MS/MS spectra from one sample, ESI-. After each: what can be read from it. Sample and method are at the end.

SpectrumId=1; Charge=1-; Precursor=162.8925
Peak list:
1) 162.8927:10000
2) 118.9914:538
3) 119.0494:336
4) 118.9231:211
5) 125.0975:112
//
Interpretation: Likely inorganic or metal-containing ion. This scan alone may not settle the call. Elutes at 1574 s. CE 21.5.

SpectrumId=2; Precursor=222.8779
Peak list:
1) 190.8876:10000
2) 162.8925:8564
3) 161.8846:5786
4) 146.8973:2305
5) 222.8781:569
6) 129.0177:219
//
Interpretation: Likely inorganic or metal-containing ion. Elutes at 1571 s. CE 21.5.

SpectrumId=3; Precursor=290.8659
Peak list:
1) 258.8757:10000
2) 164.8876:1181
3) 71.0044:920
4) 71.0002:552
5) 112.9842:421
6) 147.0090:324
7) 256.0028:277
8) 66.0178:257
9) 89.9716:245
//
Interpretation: Likely inorganic or metal-containing ion. This scan alone may not settle the call. Elutes at 1572 s. CE 21.5.

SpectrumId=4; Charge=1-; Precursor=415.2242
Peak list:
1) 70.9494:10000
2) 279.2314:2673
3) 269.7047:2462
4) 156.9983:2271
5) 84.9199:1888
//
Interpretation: Tentative composition C23H31N2O5-. This ion alone may not settle the call. Much of the strong signal is not assigned to this ion. Elutes at 1567 s. CE 21.5.

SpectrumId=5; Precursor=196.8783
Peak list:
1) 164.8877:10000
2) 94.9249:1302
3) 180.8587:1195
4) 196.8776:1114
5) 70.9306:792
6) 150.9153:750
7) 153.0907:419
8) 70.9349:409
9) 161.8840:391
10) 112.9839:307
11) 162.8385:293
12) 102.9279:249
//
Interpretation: Likely inorganic or metal-containing ion. The spectrum may be mixed. Elutes at 1568 s. CE 21.5.

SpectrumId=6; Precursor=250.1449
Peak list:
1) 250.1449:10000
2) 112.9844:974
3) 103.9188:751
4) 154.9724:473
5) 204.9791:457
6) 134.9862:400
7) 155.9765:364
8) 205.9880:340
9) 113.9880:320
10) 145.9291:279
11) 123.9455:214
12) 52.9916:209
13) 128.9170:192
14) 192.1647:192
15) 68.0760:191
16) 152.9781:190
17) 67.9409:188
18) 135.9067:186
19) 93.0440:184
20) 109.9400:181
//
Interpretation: Likely inorganic or metal-containing ion. This scan alone may not settle the call. The spectrum may be mixed. Elutes at 1567 s. CE 21.5.

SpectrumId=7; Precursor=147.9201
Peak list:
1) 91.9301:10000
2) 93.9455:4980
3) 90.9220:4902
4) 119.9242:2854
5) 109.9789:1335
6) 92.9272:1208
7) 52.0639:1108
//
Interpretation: Likely inorganic or metal-containing ion. Elutes at 1569 s. CE 21.5.

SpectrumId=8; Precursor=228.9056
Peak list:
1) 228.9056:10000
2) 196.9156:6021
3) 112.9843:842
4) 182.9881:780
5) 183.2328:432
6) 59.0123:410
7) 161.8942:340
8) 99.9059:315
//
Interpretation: Likely inorganic or metal-containing ion. Elutes at 1567 s. CE 21.5.

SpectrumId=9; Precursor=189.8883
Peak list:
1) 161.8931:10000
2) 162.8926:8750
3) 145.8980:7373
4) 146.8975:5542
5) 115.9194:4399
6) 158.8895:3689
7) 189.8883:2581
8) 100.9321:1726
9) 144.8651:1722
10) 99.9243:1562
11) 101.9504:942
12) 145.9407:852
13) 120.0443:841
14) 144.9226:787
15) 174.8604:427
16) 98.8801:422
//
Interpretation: Likely inorganic or metal-containing ion. The spectrum may be mixed. Elutes at 1569 s. CE 21.5.

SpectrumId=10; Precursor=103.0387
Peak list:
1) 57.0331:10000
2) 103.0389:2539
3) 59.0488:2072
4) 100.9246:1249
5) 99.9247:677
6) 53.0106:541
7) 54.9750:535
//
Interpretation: Losses from the precursor: CO2 to 59.0488, CH2O2 to 57.0331. No formula scored well. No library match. Elutes at 1572 s. CE 21.5.

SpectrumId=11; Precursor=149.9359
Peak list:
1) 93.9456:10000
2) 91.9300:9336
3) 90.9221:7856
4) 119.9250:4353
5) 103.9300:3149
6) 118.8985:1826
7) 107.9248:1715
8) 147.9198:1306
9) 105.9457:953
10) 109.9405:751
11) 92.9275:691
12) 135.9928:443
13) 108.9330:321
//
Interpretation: Likely inorganic or metal-containing ion. Elutes at 1567 s. CE 21.5.

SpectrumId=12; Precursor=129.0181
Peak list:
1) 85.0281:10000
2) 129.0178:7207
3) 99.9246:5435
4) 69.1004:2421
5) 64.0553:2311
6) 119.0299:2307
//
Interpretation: Likely inorganic or metal-containing ion. This scan alone may not settle the call. The spectrum may be mixed. Elutes at 1572 s. CE 21.5.

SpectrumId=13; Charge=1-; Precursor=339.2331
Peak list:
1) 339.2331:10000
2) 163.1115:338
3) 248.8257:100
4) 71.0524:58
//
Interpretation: Tentative composition C23H31O2-. Elutes at 1573 s. CE 21.5.

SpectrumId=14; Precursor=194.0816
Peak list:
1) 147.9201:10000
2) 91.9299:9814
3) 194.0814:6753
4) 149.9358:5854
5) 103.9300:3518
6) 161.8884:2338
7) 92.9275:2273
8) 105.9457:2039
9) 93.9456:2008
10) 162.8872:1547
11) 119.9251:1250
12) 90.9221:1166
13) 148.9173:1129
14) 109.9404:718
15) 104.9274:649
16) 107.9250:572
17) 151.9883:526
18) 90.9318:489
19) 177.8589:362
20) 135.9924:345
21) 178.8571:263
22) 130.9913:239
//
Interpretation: Likely inorganic or metal-containing ion. The spectrum may be mixed. Elutes at 1572 s. CE 21.5.

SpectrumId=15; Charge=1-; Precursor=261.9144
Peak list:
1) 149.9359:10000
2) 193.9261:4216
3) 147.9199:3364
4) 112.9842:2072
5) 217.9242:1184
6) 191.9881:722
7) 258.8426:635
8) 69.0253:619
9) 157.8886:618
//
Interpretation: Likely inorganic or metal-containing ion. Elutes at 1569 s. CE 21.5.

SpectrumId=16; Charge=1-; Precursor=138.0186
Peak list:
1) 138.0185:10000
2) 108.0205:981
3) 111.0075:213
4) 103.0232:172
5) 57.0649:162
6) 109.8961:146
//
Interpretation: Likely inorganic or metal-containing ion. This scan alone may not settle the call. Elutes at 1568 s. CE 21.5.

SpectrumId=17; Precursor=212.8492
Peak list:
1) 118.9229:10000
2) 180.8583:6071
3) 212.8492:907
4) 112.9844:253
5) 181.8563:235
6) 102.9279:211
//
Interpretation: Likely inorganic or metal-containing ion. The spectrum may be mixed. Elutes at 1573 s. CE 21.5.

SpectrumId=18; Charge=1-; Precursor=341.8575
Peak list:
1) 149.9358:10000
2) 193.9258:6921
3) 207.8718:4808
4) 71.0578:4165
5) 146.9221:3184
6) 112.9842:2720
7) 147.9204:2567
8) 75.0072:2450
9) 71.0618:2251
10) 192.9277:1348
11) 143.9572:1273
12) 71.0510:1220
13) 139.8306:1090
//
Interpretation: Likely inorganic or metal-containing ion. Elutes at 1566 s. CE 21.5.

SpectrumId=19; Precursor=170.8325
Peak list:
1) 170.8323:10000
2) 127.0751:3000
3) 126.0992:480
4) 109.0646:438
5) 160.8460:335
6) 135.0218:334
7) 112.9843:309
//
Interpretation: Likely inorganic or metal-containing ion. This scan alone may not settle the call. Elutes at 1566 s. CE 21.5.

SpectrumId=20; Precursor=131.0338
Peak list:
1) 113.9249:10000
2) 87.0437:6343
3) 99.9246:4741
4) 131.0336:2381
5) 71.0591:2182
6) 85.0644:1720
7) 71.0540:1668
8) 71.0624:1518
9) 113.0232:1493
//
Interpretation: Losses from the precursor: CO2 to 87.0437. No formula scored well. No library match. The spectrum may be mixed. Elutes at 1571 s. CE 21.5.

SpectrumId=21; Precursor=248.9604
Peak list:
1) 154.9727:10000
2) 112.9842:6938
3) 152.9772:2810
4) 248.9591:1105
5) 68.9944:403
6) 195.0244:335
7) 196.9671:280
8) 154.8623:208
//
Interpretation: Likely inorganic or metal-containing ion. Elutes at 1573 s. CE 21.5.

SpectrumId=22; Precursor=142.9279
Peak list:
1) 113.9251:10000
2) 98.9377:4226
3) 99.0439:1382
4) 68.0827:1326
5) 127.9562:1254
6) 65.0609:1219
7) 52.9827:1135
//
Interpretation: Likely inorganic or metal-containing ion. Elutes at 1568 s. CE 21.5.

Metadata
Sample origin: Solanum lycopersicum
Mass spectrometer: Thermo Q Exactive Plus Orbitrap
Preparation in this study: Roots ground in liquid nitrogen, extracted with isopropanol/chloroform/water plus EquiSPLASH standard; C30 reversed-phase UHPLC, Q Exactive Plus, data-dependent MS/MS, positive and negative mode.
Treatment: control (no waterlogging)
Material: roots
Strain: Moneymaker
Method: C30 reversed phase, negative mode
Extract: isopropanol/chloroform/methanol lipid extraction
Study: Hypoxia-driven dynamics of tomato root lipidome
